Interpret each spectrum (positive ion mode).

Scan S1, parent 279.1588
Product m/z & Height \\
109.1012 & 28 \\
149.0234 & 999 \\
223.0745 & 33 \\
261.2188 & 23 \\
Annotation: [M+H]+ of C16H22O4; a weak lead is Dibutyl phthalate, CCCCOC(=O)c1ccccc1C(=O)OCCCC or something close to it. Class: Benzene and substituted derivatives. Confidence 0.52. Retention time: 4.8 min.
Candidates for C16H22O4 [M+H]+, with the chance of each: Dibutyl phthalate, CCCCOC(=O)c1ccccc1C(=O)OCCCC, p=0.52; Diisobutyl phthalate, CC(C)COC(=O)c1ccccc1C(=O)OCC(C)C, p=0.07; MEHP, CCCCC(CC)COC(=O)c1ccccc1C(=O)O, p=0.05; not listed, p=0.36
Assigned peaks: 149.0234: C8H5O3+ (loss of C8H18O)

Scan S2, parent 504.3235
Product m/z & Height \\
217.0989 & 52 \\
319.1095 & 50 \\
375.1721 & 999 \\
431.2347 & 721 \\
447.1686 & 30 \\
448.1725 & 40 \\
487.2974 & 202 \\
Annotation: Ion formula probably C29H47NO4P+. Confidence 0.59. Retention time: 5.2 min.
Candidates for C29H43O4P [M+NH4]+, with the chance of each: CC(C)(C)c1cc2c(c(C(C)(C)C)c1)OP(=O)(O)Oc1c(cc(C(C)(C)C)cc1C(C)(C)C)C2, p=0.47; not listed, p=0.53
Assigned peaks: 487.2974: C29H44O4P+ (loss of NH3); 431.2347: C25H36O4P+ (loss of C4H11N); 375.1721: C21H28O4P+ (loss of C8H19N); 319.1095: C17H20O4P+ (loss of C12H27N); 217.0989: C10H18O3P+

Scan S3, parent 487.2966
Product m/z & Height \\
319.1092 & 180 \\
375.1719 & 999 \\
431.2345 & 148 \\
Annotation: Tentatively CC(C)(C)c1cc2c(c(C(C)(C)C)c1)OP(=O)(O)Oc1c(cc(C(C)(C)C)cc1C(C)(C)C)C2 (C29H43O4P, [M+H]+). Class: Organic phosphoric acids and derivatives. Confidence 0.54. Retention time: 5.4 min.
Candidates for C29H43O4P [M+H]+, with the chance of each: CC(C)(C)c1cc2c(c(C(C)(C)C)c1)OP(=O)(O)Oc1c(cc(C(C)(C)C)cc1C(C)(C)C)C2, p=0.54; CC(C)(C)c1ccc2c(C(C)(C)C)c1Cc1c(C(C)(C)C)ccc(c1C(C)(C)C)OP(=O)(O)O2, p=0.04; COP1(=O)Oc2c(cc(C(C)(C)C)cc2C(C)(C)C)-c2cc(C(C)(C)C)cc(C(C)(C)C)c2O1, p=0.04; CC(C)(C)c1cc2c(c(C(C)(C)C)c1)Cc1c(cc(C(C)(C)C)cc1C(C)(C)C)OP(=O)(O)O2, p=0.04; not listed, p=0.34
Assigned peaks: 431.2345: C25H36O4P+ (loss of C4H8); 375.1719: C21H28O4P+ (loss of C8H16); 319.1092: C17H20O4P+ (loss of C12H24)

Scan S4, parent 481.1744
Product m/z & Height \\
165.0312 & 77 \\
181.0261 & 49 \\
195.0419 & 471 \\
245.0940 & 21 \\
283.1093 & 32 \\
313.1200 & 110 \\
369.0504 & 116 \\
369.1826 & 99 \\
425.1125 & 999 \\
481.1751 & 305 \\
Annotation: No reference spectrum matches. Tentative formulas, best first: C20H35O9P2+, score 0.44; C25H31NaO6P+, score 0.20. Neutral losses: C4H8 to 425.1125. Retention time: 5.4 min.

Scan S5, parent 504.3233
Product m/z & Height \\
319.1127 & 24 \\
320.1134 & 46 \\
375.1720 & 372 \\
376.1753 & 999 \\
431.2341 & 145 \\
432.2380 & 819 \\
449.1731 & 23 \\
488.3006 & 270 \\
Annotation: Ion formula probably C29H47NO4P+. This scan alone may not settle the call. Some main peaks are unassigned, so the spectrum may be mixed. Retention time: 5.5 min.

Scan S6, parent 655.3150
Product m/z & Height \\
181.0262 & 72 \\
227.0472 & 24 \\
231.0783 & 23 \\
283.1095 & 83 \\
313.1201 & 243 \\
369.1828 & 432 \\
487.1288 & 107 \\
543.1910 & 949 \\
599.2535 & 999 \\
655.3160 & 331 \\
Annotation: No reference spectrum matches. Tentative formulas, best first: C33H53O9P2+, score 0.30; C38H49NaO6P+, score 0.08. Neutral losses: C4H8 to 599.2535. Retention time: 5.6 min.

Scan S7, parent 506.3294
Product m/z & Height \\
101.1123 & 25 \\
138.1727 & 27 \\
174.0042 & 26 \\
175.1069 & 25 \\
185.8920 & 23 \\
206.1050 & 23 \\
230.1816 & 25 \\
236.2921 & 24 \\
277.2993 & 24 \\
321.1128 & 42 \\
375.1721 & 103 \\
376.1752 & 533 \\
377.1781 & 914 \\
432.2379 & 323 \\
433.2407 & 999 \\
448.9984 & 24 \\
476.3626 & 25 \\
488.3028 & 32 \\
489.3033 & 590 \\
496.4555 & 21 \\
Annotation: Ion formula probably C29H47NO4P+. What was isolated is the M+2 isotope of that ion. Retention time: 5.9 min.

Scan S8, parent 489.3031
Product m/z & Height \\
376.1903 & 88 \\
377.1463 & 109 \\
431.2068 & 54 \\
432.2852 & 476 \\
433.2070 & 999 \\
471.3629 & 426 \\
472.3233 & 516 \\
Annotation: Ion formula probably C29H44O4P+. What was isolated is the M+2 isotope of that ion. Retention time: 6.0 min.

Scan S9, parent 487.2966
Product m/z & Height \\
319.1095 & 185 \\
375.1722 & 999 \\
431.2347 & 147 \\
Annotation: Tentatively CC(C)(C)c1cc2c(c(C(C)(C)C)c1)OP(=O)(O)Oc1c(cc(C(C)(C)C)cc1C(C)(C)C)C2 (C29H43O4P, [M+H]+). Class: Organic phosphoric acids and derivatives. Confidence 0.54. Retention time: 6.1 min.
Candidates for C29H43O4P [M+H]+, with the chance of each: CC(C)(C)c1cc2c(c(C(C)(C)C)c1)OP(=O)(O)Oc1c(cc(C(C)(C)C)cc1C(C)(C)C)C2, p=0.54; CC(C)(C)c1ccc2c(C(C)(C)C)c1Cc1c(C(C)(C)C)ccc(c1C(C)(C)C)OP(=O)(O)O2, p=0.04; COP1(=O)Oc2c(cc(C(C)(C)C)cc2C(C)(C)C)-c2cc(C(C)(C)C)cc(C(C)(C)C)c2O1, p=0.04; CC(C)(C)c1cc2c(c(C(C)(C)C)c1)Cc1c(cc(C(C)(C)C)cc1C(C)(C)C)OP(=O)(O)O2, p=0.04; not listed, p=0.34
Assigned peaks: 431.2347: C25H36O4P+ (loss of C4H8); 375.1722: C21H28O4P+ (loss of C8H16); 319.1095: C17H20O4P+ (loss of C12H24)

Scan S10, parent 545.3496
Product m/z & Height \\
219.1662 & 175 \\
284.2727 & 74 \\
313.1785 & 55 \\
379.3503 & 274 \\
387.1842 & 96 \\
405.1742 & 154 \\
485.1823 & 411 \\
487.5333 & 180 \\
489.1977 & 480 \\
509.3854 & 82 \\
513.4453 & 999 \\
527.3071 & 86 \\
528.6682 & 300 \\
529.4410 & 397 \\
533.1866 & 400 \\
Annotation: Ion formula probably C31H50N2O4P+. This ion alone may not settle the call. Some main peaks are unassigned, so the spectrum may be mixed. Retention time: 6.2 min.

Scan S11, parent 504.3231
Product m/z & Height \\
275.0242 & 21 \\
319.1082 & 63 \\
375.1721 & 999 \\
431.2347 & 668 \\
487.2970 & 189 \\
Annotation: Ion formula probably C29H47NO4P+. Confidence 0.59. Retention time: 6.2 min.
Candidates for C29H43O4P [M+NH4]+, with the chance of each: CC(C)(C)c1cc2c(c(C(C)(C)C)c1)OP(=O)(O)Oc1c(cc(C(C)(C)C)cc1C(C)(C)C)C2, p=0.47; not listed, p=0.53
Assigned peaks: 487.2970: C29H44O4P+ (loss of NH3); 431.2347: C25H36O4P+ (loss of C4H11N); 375.1721: C21H28O4P+ (loss of C8H19N)

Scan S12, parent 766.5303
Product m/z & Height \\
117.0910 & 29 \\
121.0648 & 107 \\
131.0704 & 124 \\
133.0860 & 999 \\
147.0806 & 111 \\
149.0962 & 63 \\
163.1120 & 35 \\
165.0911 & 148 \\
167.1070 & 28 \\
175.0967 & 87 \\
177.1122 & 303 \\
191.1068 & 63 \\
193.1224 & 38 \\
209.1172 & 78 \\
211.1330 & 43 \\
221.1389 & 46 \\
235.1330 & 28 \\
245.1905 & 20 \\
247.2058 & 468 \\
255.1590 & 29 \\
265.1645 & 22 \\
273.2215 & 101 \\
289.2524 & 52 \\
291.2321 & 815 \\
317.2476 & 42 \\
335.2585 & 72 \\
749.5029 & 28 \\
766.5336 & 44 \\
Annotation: [M+NH4]+ of C39H72O13; a weak lead is CCCCCCCCCc1ccc(OCCOCCOCCOCCOCCOCCOCCOCCOCCOCCOCCOCCO)cc1 or something close to it. Class: Phenol ethers. Confidence 0.53. Retention time: 6.3 min.
Candidates for C39H72O13 [M+NH4]+, with the chance of each: CCCCCCCCCc1ccc(OCCOCCOCCOCCOCCOCCOCCOCCOCCOCCOCCOCCO)cc1, p=0.36; CCC(C)CCC(CC)c1ccc(OCCOCCOCCOCCOCCOCCOCCOCCOCCOCCOCCOCCO)cc1, p=0.04; CCCCCCC(C)(C)c1ccc(OCCOCCOCCOCCOCCOCCOCCOCCOCCOCCOCCOCCO)cc1, p=0.03; not listed, p=0.57
Assigned peaks: 766.5336: C39H76NO13+ precursor; 335.2585: C21H35O3+; 317.2476: C21H33O2+; 291.2321: C19H31O2+; 289.2524: C20H33O+; 273.2215: C19H29O+; 247.2058: C17H27O+; 221.1389: C10H21O5+; 211.1330: C12H19O3+; 209.1172: C12H17O3+; 191.1068: C12H15O2+; 177.1122: C8H17O4+; 175.0967: C8H15O4+; 165.0911: C10H13O2+; 149.0962: C10H13O+; 147.0806: C10H11O+; 133.0860: C6H13O3+; 131.0704: C6H11O3+; 121.0648: C8H9O+

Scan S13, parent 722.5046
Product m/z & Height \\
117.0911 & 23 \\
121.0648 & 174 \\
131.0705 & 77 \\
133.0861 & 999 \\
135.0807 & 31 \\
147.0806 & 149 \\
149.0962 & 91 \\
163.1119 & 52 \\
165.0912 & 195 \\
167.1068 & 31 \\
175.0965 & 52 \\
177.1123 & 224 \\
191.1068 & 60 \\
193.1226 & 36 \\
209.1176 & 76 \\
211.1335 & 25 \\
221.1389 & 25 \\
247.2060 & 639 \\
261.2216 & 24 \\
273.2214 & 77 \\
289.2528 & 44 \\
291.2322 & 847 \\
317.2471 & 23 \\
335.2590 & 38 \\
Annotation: [M+NH4]+ of C37H68O12; a weak lead is CCCCCCCCCc1ccc(OCCOCCOCCOCCOCCOCCOCCOCCOCCOCCOCCO)cc1 or something close to it. Confidence 0.53. Retention time: 6.3 min.
Candidates for C37H68O12 [M+NH4]+, with the chance of each: CCCCCCCCCc1ccc(OCCOCCOCCOCCOCCOCCOCCOCCOCCOCCOCCO)cc1, p=0.39; CCCCCCC(C)(C)c1ccc(OCCOCCOCCOCCOCCOCCOCCOCCOCCOCCOCCO)cc1, p=0.05; CCC(C)CCC(CC)c1ccc(OCCOCCOCCOCCOCCOCCOCCOCCOCCOCCOCCO)cc1, p=0.05; CCCCCC(C)(CC)c1ccc(OCCOCCOCCOCCOCCOCCOCCOCCOCCOCCOCCO)cc1, p=0.04; not listed, p=0.47
Assigned peaks: 291.2322: C19H31O2+; 289.2528: C20H33O+; 273.2214: C19H29O+; 247.2060: C17H27O+; 209.1176: C12H17O3+; 191.1068: C12H15O2+; 177.1123: C8H17O4+; 175.0965: C8H15O4+; 165.0912: C10H13O2+; 163.1119: C11H15O+; 149.0962: C10H13O+; 147.0806: C10H11O+; 133.0861: C6H13O3+; 131.0705: C6H11O3+; 121.0648: C8H9O+

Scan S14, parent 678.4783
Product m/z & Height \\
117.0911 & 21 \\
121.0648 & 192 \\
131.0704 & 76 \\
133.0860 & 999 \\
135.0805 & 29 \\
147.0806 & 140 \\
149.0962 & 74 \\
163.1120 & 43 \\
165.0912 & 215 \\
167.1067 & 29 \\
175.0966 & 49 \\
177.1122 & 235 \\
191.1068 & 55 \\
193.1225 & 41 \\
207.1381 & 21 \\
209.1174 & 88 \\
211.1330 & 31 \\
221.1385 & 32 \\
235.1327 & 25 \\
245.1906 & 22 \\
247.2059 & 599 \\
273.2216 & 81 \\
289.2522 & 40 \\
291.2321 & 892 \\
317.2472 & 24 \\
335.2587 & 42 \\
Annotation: [M+NH4]+ of C35H64O11; a weak lead is CCCCCCCCCc1ccc(OCCOCCOCCOCCOCCOCCOCCOCCOCCOCCO)cc1 or something close to it. Class: Phenol ethers. Confidence 0.53. Retention time: 6.4 min.
Candidates for C35H64O11 [M+NH4]+, with the chance of each: CCCCCCCCCc1ccc(OCCOCCOCCOCCOCCOCCOCCOCCOCCOCCO)cc1, p=0.34; CC(C)CC(C)CC(C)c1ccc(OCCOCCOCCOCCOCCOCCOCCOCCOCCOCCO)cc1, p=0.06; CCC(C)CCC(CC)c1ccc(OCCOCCOCCOCCOCCOCCOCCOCCOCCOCCO)cc1, p=0.06; CCCCCCC(C)(C)c1ccc(OCCOCCOCCOCCOCCOCCOCCOCCOCCOCCO)cc1, p=0.04; CC(C)CCCCCCc1ccc(OCCOCCOCCOCCOCCOCCOCCOCCOCCOCCO)cc1, p=0.03; not listed, p=0.47
Assigned peaks: 335.2587: C21H35O3+; 291.2321: C19H31O2+; 273.2216: C19H29O+; 247.2059: C17H27O+; 209.1174: C12H17O3+; 193.1225: C12H17O2+; 191.1068: C12H15O2+; 177.1122: C8H17O4+; 175.0966: C8H15O4+; 165.0912: C10H13O2+; 163.1120: C11H15O+; 149.0962: C10H13O+; 147.0806: C10H11O+; 133.0860: C6H13O3+; 131.0704: C6H11O3+; 121.0648: C8H9O+

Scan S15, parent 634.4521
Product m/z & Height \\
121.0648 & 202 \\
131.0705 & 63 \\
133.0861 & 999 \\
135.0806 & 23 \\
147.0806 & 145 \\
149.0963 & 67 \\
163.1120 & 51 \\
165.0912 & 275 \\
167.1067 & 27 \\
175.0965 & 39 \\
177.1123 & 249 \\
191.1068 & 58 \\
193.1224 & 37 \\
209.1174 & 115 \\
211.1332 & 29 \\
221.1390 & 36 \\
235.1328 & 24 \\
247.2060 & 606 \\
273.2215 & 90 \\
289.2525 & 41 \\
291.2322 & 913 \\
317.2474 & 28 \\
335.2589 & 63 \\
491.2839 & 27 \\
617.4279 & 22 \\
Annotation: Tentatively Nonoxynol-9, CCCCCCCCCc1ccc(OCCOCCOCCOCCOCCOCCOCCOCCOCCO)cc1 (C33H60O10, [M+NH4]+). Confidence 0.52. Retention time: 6.4 min.
Candidates for C33H60O10 [M+NH4]+, with the chance of each: Nonoxynol-9, CCCCCCCCCc1ccc(OCCOCCOCCOCCOCCOCCOCCOCCOCCO)cc1, p=0.52; CCC(C)CCC(CC)c1ccc(OCCOCCOCCOCCOCCOCCOCCOCCOCCO)cc1, p=0.07; CCC(C)CC(C)(CC)c1ccc(OCCOCCOCCOCCOCCOCCOCCOCCOCCO)cc1, p=0.06; CCCCCCC(C)(C)c1ccc(OCCOCCOCCOCCOCCOCCOCCOCCOCCO)cc1, p=0.05; not listed, p=0.30
Assigned peaks: 335.2589: C21H35O3+; 291.2322: C19H31O2+; 289.2525: C20H33O+; 273.2215: C19H29O+; 247.2060: C17H27O+; 209.1174: C12H17O3+; 191.1068: C12H15O2+; 177.1123: C8H17O4+; 165.0912: C10H13O2+; 163.1120: C11H15O+; 149.0963: C10H13O+; 147.0806: C10H11O+; 133.0861: C6H13O3+; 131.0705: C6H11O3+; 121.0648: C8H9O+

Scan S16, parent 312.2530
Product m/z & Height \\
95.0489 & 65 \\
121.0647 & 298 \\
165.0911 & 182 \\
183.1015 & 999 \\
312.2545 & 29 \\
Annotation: Tentatively NP-40, CC(C)(C)CC(C)(C)c1ccc(OCCOCCO)cc1 (C18H30O3, [M+NH4]+). Confidence 0.50. Retention time: 6.5 min.
Candidates for C18H30O3 [M+NH4]+, with the chance of each: NP-40, CC(C)(C)CC(C)(C)c1ccc(OCCOCCO)cc1, p=0.50; not listed, p=0.50
Assigned peaks: 312.2545: C18H34NO3+ precursor; 183.1015: C10H15O3+ (loss of C8H19N); 165.0911: C10H13O2+ (loss of C8H21NO); 121.0647: C8H9O+ (loss of C10H25NO2); 95.0489: C6H7O+

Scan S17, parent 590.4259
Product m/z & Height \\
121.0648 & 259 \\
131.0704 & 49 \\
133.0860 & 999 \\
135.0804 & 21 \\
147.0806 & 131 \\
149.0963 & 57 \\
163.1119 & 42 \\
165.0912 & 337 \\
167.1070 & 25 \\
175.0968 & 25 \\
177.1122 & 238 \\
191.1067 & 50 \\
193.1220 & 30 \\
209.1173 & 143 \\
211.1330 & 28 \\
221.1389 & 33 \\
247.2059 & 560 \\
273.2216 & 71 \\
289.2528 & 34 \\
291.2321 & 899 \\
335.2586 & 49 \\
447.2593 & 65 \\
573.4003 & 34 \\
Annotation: [M+NH4]+ of C31H56O9; a weak lead is CCCCCCCCCc1ccc(OCCOCCOCCOCCOCCOCCOCCOCCO)cc1 or something close to it. Confidence 0.52. Retention time: 6.6 min.
Candidates for C31H56O9 [M+NH4]+, with the chance of each: CCCCCCCCCc1ccc(OCCOCCOCCOCCOCCOCCOCCOCCO)cc1, p=0.32; CCCCCCC(C)(C)c1ccc(OCCOCCOCCOCCOCCOCCOCCOCCO)cc1, p=0.06; CCC(C)CCC(CC)c1ccc(OCCOCCOCCOCCOCCOCCOCCOCCO)cc1, p=0.04; CCCCC(CCCC)c1ccc(OCCOCCOCCOCCOCCOCCOCCOCCO)cc1, p=0.04; CCCCCC(C)(CC)c1ccc(OCCOCCOCCOCCOCCOCCOCCOCCO)cc1, p=0.03; not listed, p=0.51
Assigned peaks: 447.2593: C22H39O9+ (loss of C9H21N); 291.2321: C19H31O2+; 273.2216: C19H29O+; 247.2059: C17H27O+; 209.1173: C12H17O3+; 191.1067: C12H15O2+; 165.0912: C10H13O2+; 163.1119: C11H15O+; 149.0963: C10H13O+; 147.0806: C10H11O+; 131.0704: C6H11O3+; 121.0648: C8H9O+

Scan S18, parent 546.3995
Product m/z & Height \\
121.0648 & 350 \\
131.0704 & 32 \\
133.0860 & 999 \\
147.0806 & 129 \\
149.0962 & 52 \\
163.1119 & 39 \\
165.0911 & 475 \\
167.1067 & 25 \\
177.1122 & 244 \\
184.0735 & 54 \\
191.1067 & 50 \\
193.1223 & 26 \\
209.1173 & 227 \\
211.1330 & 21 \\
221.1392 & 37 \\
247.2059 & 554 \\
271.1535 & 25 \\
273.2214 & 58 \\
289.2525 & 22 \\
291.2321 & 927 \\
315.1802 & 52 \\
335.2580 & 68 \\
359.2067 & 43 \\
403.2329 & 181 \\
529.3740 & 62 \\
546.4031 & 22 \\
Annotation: [M+NH4]+ of C29H52O8; a weak lead is CCCCCCCCCc1ccc(OCCOCCOCCOCCOCCOCCOCCO)cc1 or something close to it. Confidence 0.51. Retention time: 6.6 min.
Candidates for C29H52O8 [M+NH4]+, with the chance of each: CCCCCCCCCc1ccc(OCCOCCOCCOCCOCCOCCOCCO)cc1, p=0.21; CCCCCCC(C)(C)c1ccc(OCCOCCOCCOCCOCCOCCOCCO)cc1, p=0.17; not listed, p=0.62
Assigned peaks: 546.4031: C29H56NO8+ precursor; 529.3740: C29H53O8+ (loss of NH3); 403.2329: C20H35O8+ (loss of C9H21N); 359.2067: C18H31O7+ (loss of C11H25NO); 315.1802: C16H27O6+; 291.2321: C19H31O2+; 273.2214: C19H29O+; 247.2059: C17H27O+; 209.1173: C12H17O3+; 191.1067: C12H15O2+; 165.0911: C10H13O2+; 149.0962: C10H13O+; 147.0806: C10H11O+; 121.0648: C8H9O+

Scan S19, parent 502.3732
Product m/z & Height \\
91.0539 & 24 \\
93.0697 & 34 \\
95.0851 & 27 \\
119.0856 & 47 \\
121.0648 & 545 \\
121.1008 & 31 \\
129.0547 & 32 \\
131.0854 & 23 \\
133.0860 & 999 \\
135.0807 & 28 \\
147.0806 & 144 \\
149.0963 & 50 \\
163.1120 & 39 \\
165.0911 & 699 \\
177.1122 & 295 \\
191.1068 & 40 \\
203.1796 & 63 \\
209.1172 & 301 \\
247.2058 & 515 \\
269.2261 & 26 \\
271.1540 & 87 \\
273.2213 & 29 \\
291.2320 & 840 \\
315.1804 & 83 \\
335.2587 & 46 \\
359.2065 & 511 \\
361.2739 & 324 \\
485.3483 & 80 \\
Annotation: [M+NH4]+ of C27H48O7; a weak lead is CCCCCCCCCc1ccc(OCCOCCOCCOCCOCCOCCO)cc1 or something close to it. Class: Benzene and substituted derivatives. Confidence 0.51. Retention time: 6.7 min.
Candidates for C27H48O7 [M+NH4]+, with the chance of each: CCCCCCCCCc1ccc(OCCOCCOCCOCCOCCOCCO)cc1, p=0.37; CCCCCCC(C)(C)c1ccc(OCCOCCOCCOCCOCCOCCO)cc1, p=0.29; CCC(C)CCC(CC)c1ccc(OCCOCCOCCOCCOCCOCCO)cc1, p=0.04; not listed, p=0.30
Assigned peaks: 485.3483: C27H49O7+ (loss of NH3); 359.2065: C18H31O7+ (loss of C9H21N); 315.1804: C16H27O6+ (loss of C11H25NO); 271.1540: C14H23O5+; 247.2058: C17H27O+; 209.1172: C12H17O3+; 203.1796: C15H23+; 191.1068: C12H15O2+; 165.0911: C10H13O2+; 149.0963: C10H13O+; 147.0806: C10H11O+; 121.0648: C8H9O+; 119.0856: C9H11+

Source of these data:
Sample origin: Homo sapiens
Mass spectrometer: LTQ Velos ETD
Sample metadata: method: lipidomics LC-MS/MS positive mode; clinical group: reference population (no known metabolic disease); material: cerebrospinal fluid
Dataset: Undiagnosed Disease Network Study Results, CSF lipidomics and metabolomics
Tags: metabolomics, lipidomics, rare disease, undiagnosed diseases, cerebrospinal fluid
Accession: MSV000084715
